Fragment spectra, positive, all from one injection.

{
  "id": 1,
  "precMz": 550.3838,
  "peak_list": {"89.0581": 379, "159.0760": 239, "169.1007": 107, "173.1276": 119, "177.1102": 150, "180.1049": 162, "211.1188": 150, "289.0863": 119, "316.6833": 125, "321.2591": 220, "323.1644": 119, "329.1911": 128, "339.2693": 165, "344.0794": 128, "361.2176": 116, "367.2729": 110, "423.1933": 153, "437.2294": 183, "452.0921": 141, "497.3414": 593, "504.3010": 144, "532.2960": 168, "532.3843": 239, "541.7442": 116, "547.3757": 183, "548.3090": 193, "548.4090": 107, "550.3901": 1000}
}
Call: Low-mass fragments fit 169.1007 C13H13+, 159.0760 C6H11N2O3+. No formula scored well. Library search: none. RT 271 s.

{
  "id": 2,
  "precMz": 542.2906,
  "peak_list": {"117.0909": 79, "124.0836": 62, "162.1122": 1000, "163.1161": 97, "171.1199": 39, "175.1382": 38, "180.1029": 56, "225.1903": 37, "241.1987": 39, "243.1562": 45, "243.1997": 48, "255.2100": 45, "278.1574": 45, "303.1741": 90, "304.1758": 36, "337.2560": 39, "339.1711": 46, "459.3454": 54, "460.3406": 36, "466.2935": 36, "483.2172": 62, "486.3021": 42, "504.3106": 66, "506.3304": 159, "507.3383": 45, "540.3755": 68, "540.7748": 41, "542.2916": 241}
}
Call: Low-mass fragments fit 162.1122 C7H16NO3+, 117.0909 C6H13O2+. No formula scored well. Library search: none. RT 280 s.

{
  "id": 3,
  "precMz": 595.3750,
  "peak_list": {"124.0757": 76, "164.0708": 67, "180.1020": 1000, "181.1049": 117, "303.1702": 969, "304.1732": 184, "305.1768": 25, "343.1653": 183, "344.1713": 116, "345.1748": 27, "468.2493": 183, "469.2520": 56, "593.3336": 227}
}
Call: Best ion formula, uncertain: C38H52NaO4+. This ion alone may not settle the call. Some main peaks are unassigned, so the spectrum may be mixed. RT 284 s.

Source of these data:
Sample origin: Homo sapiens
Mass spectrometer: maXis
Study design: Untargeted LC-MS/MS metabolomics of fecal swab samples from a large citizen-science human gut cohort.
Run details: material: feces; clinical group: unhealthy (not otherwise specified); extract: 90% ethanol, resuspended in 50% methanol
Study: AmericanGut3K dataset
